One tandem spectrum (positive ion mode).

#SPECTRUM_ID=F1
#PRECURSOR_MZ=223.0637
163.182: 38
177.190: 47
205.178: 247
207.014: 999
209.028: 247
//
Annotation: Reads as siloxane background ion. A better scan would help confirm this. Estimated probability 0.93. Retention time: 10.2 min.

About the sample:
Species: Homo sapiens
Instrument: LTQ Orbitrap Velos
Sample: method: lipidomics LC-MS/MS, positive mode, HSS T3, LTQ Orbitrap Velos; treatment: mock infection (no virus); material: primary lung fibroblasts; time: 0 h
Title: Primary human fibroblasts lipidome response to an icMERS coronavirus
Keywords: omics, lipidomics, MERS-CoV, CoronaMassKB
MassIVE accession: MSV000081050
